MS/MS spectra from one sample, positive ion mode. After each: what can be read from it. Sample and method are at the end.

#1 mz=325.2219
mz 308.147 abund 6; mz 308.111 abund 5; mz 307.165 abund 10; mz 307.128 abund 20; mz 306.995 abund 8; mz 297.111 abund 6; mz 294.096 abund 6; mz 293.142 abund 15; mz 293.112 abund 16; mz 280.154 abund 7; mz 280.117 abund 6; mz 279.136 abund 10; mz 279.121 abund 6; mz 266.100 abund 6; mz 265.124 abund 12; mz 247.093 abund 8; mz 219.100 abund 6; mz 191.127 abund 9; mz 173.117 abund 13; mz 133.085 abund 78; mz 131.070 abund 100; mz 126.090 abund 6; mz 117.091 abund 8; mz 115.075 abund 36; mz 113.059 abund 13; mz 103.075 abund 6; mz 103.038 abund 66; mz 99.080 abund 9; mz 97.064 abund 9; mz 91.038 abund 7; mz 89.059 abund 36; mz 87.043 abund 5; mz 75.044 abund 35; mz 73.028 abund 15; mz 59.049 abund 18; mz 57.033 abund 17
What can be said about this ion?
Candidate ion formulas, none certain: C15H33O7+, score 0.54. If right, neutral C15H32O7, [M+H]+. If C15H33O7+: main product ions: 191.127 C9H19O4+, 173.117 C9H17O3+, 133.085 C6H13O3+, 131.070 C6H11O3+, 117.091 C6H13O2+, 115.075 C6H11O2+, 113.059 C6H9O2+, 103.075 C5H11O2+, 103.038 C4H7O3+, 99.080 C6H11O+, 97.064 C6H9O+, 91.038 C3H7O3+, 89.059 C4H9O2+, 87.043 C4H7O2+, 75.044 C3H7O2+, 73.028 C3H5O2+, 59.049 C3H7O+, 57.033 C3H5O+. RT = 241 s

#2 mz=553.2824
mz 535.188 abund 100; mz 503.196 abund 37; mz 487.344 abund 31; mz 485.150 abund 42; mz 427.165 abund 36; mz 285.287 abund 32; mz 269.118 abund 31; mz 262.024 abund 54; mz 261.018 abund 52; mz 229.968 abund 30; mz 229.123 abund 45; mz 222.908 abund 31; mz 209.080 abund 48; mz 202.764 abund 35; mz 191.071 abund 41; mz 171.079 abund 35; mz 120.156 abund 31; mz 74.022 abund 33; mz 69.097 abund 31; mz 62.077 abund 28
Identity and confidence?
The ion is C23H46NaO13+. This ion alone may not settle the call. RT = 270 s

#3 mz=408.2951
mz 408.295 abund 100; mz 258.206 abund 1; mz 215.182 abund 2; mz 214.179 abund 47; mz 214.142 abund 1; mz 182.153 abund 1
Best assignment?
Candidate ion formulas, none certain: C20H42NO7+, score 0.72. RT = 285 s

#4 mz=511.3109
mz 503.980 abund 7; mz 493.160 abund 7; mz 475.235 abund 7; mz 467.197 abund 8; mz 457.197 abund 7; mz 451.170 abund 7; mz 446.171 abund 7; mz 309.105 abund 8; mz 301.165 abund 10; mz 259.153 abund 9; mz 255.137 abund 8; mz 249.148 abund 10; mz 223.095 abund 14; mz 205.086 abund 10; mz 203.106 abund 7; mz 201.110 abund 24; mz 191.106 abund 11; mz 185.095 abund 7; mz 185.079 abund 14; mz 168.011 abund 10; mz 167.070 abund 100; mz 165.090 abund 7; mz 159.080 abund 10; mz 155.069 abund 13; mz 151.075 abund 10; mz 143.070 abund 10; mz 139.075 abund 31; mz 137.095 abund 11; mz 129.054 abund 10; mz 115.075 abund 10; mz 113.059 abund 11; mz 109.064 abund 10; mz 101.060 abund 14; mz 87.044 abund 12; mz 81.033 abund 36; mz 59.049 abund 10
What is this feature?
Best ion formula, uncertain: C24H47O11+. This scan alone may not settle the call. (p = 0.69). RT = 311 s.
Assigned peaks: 259.153: C13H23O5+; 255.137: C17H19O2+; 249.148: C15H21O3+; 223.095: C12H15O4+; 205.086: C12H13O3+; 203.106: C13H15O2+; 191.106: C12H15O2+; 185.095: C13H13O+; 185.079: C9H13O4+; 167.070: C9H11O3+; 165.090: C10H13O2+; 159.080: C11H11O+; 155.069: C8H11O3+; 151.075: C9H11O2+; 143.070: C7H11O3+; 139.075: C8H11O2+; 137.095: C9H13O+; 129.054: C6H9O3+; 115.075: C6H11O2+; 113.059: C6H9O2+; 109.064: C7H9O+; 101.060: C5H9O2+; 87.044: C4H7O2+; 81.033: C5H5O+; 59.049: C3H7O+

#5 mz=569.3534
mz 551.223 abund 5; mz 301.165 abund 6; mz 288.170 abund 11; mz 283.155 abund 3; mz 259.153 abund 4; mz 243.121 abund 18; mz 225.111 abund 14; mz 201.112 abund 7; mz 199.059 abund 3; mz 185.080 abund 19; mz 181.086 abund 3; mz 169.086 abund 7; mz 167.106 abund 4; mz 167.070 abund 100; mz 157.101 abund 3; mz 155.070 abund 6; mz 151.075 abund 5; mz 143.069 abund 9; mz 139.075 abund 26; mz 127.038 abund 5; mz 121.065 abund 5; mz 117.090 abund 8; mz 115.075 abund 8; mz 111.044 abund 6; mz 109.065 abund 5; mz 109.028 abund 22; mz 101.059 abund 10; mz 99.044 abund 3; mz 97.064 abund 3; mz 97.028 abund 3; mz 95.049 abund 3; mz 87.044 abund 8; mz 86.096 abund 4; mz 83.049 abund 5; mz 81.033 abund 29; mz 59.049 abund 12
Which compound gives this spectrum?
Small ions: 169.086 C9H13O3+, 155.070 C8H11O3+, 143.069 C7H11O3+, 127.038 C6H7O3+, 121.065 C8H9O+, 117.090 C6H13O2+, 115.075 C6H11O2+, 111.044 C6H7O2+, 109.028 C6H5O2+, 101.059 C5H9O2+, 87.044 C4H7O2+, 81.033 C5H5O+, 59.049 C3H7O+. RT = 369 s

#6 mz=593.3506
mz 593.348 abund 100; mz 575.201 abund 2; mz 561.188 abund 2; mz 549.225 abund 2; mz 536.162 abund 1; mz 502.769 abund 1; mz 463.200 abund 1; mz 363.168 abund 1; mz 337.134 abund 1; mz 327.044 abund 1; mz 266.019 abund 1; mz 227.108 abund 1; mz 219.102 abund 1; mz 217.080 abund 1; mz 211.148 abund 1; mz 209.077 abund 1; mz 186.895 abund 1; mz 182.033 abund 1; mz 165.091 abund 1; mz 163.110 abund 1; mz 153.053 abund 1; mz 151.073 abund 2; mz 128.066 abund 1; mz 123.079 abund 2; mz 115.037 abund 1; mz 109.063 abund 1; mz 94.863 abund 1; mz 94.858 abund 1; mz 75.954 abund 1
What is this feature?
The ion is C27H54NaO12+. This ion alone may not settle the call. RT = 382 s

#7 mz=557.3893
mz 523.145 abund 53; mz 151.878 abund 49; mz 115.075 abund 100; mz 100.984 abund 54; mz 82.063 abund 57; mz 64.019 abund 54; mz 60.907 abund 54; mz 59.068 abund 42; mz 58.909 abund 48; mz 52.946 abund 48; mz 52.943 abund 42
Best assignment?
The ion is C27H57O11+. This scan alone may not settle the call. RT = 387 s

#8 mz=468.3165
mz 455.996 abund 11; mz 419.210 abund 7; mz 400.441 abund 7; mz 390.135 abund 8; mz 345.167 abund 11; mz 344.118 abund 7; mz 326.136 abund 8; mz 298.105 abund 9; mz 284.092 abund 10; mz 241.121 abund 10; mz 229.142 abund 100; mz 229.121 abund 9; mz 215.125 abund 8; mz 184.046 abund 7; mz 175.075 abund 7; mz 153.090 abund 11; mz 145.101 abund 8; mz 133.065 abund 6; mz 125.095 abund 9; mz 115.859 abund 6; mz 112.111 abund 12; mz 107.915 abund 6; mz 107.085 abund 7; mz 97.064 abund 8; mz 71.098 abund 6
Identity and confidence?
Best ion formula, uncertain: C22H46NO9+. This ion alone may not settle the call. (p = 0.52). RT = 415 s.
Assigned peaks: 241.121: C16H17O2+; 229.142: C12H21O4+; 229.121: C15H17O2+; 175.075: C11H11O2+; 153.090: C9H13O2+; 145.101: C11H13+; 133.065: C9H9O+; 125.095: C8H13O+; 112.111: C7H14N+; 107.085: C8H11+; 97.064: C6H9O+

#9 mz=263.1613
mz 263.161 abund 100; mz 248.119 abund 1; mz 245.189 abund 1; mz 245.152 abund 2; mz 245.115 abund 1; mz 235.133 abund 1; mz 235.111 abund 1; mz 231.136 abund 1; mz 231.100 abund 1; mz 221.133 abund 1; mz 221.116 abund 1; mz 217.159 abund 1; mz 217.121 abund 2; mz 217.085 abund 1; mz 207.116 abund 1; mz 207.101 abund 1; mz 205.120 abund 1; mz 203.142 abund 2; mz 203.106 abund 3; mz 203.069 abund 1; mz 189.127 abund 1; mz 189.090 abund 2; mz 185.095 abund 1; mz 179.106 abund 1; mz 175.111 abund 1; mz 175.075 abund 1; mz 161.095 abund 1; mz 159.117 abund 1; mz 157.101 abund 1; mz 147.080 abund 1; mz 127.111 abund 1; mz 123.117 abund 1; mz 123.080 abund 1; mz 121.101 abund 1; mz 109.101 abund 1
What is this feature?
Small ions: 127.111 C8H15O+, 123.117 C9H15+, 123.080 C8H11O+, 121.101 C9H13+, 109.101 C8H13+. RT = 460 s

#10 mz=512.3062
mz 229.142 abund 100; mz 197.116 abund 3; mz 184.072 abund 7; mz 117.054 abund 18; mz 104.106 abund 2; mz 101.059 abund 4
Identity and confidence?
Candidate ion formulas, none certain: C23H46NO11+, score 0.89. If right, neutral C23H42O11, [M+NH4]+. If C23H46NO11+: fragment formulas: 229.142 C12H21O4+, 117.054 C5H9O3+. RT = 480 s

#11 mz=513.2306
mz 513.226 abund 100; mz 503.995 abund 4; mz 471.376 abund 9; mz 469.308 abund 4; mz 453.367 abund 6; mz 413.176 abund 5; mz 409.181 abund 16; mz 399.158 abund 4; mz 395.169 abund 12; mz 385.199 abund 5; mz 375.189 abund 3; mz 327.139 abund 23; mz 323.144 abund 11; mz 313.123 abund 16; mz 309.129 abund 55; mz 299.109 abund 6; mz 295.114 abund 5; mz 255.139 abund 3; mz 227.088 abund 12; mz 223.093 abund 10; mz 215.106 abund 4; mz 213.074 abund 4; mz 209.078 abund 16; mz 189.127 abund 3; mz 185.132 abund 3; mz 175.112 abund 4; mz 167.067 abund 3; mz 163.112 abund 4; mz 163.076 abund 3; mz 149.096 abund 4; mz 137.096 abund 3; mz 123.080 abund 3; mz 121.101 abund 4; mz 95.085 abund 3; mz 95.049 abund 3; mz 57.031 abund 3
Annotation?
Ion C23H38NaO11+, likely [M+Na]+ of C23H38O11; structure open. (p = 0.90). RT = 508 s.
Assigned peaks: 513.226: C23H38NaO11+ (precursor); 413.176: C18H30NaO9+; 409.181: C19H30NaO8+; 395.169: C20H27O8+; 327.139: C14H24NaO7+; 323.144: C15H24NaO6+; 309.129: C14H22NaO6+; 299.109: C12H20NaO7+; 295.114: C13H20NaO6+; 227.088: C9H16NaO5+; 223.093: C10H16NaO4+; 215.106: C14H15O2+; 209.078: C9H14NaO4+; 189.127: C13H17O+; 185.132: C14H17+; 175.112: C12H15O+; 167.067: C7H12NaO3+; 163.076: C10H11O2+; 149.096: C10H13O+; 137.096: C9H13O+; 123.080: C8H11O+; 121.101: C9H13+; 95.085: C7H11+; 95.049: C6H7O+

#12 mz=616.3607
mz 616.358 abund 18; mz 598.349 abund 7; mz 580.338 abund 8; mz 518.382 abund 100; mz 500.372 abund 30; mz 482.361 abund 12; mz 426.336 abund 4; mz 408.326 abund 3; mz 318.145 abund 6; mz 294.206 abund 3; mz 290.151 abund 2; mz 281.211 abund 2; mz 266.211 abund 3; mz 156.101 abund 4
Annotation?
Precursor loses H3PO4 to 518.382. Candidate ion formulas, none certain: C33H55KNO7+, score 0.40. RT = 546 s

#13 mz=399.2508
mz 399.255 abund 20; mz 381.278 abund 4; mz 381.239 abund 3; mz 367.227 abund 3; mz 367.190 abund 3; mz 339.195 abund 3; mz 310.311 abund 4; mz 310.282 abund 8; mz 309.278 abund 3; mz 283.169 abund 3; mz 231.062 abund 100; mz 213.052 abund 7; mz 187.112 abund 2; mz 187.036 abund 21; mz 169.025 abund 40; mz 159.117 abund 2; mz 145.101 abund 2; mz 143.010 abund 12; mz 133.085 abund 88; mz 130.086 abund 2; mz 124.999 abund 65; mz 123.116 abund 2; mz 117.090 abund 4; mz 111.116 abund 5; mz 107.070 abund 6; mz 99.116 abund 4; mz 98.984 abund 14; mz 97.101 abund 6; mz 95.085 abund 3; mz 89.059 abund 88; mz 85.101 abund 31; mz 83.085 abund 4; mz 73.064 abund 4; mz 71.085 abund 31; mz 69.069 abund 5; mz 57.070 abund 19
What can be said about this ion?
[M+H]+ of C18H39O7P; a weak lead is 2-[2-(2-dodecoxyethoxy)ethoxy]ethyl dihydrogen phosphate, CCCCCCCCCCCCOCCOCCOCCOP(=O)(O)O or something close to it. Likely class: Organic phosphoric acids and derivatives. (p = 0.51). RT = 567 s.
Candidates for C18H39O7P [M+H]+, with the chance of each: 0.39 2-[2-(2-dodecoxyethoxy)ethoxy]ethyl dihydrogen phosphate, CCCCCCCCCCCCOCCOCCOCCOP(=O)(O)O; 0.61 something else
Assigned peaks: 231.062: C6H16O7P+; 213.052: C6H14O6P+; 187.036: C4H12O6P+; 169.025: C4H10O5P+; 143.010: C2H8O5P+; 133.085: C6H13O3+; 124.999: C2H6O4P+; 117.090: C6H13O2+; 111.116: C8H15+; 107.070: C4H11O3+; 98.984: H4O4P+; 97.101: C7H13+; 89.059: C4H9O2+; 85.101: C6H13+; 71.085: C5H11+; 69.069: C5H9+; 57.070: C4H9+

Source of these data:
Source given for the study: environmental samples
Mass spectrometer: LTQ Orbitrap Elite
This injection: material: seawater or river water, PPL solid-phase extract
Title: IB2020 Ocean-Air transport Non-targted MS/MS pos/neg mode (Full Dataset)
